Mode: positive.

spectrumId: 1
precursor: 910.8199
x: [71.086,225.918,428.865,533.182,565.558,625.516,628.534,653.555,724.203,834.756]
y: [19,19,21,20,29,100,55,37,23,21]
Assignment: Best ion formula, uncertain: C59H108NO5+.

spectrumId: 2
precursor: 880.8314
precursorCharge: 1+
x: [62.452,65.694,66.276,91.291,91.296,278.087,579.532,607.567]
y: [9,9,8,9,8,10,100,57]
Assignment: Best ion formula, uncertain: C55H110NO6+.
Peak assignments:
m/z 579.532 C37H71O4+

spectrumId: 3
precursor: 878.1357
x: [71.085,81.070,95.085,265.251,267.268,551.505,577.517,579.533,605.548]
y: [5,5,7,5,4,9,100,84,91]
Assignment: Unknown.

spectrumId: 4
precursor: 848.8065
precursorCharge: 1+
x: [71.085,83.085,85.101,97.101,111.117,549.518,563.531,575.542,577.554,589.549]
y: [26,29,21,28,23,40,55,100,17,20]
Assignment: Unknown.

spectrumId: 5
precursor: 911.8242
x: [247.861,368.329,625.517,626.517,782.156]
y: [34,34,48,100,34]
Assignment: Best ion formula, uncertain: C59H108NO5+. The selected precursor is its M+1 isotope peak.

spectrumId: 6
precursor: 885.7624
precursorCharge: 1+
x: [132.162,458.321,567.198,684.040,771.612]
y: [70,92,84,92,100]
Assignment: Best ion formula, uncertain: C55H106KO5+. Another ion of the same compound would help confirm this. Some main peaks are unassigned, so the spectrum may be mixed.

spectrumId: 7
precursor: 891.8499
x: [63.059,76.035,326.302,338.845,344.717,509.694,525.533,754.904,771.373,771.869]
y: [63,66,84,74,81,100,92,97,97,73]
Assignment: Best ion formula, uncertain: C56H111N2O5+. Another ion of the same compound would help confirm this. Some main peaks are unassigned, so the spectrum may be mixed.

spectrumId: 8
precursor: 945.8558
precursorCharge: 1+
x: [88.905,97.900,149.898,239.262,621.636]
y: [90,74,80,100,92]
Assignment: Best ion formula, uncertain: C59H113N2O6+. Another ion of the same compound would help confirm this. Some main peaks are unassigned, so the spectrum may be mixed.

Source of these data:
Organism or sample type: Homo sapiens
Acquired on: Thermo Q Exactive Orbitrap
Material: prostate cancer cells
Extract: butanol-methanol 1:1
Genotype: THEM6 overexpression
Strain: CWR22res
Sample metadata: chromatography: Reversed phase; Acquity CSH C18 (100 x 2.1mm, 1.7um); condition: CWR22res_T6_OE
Project: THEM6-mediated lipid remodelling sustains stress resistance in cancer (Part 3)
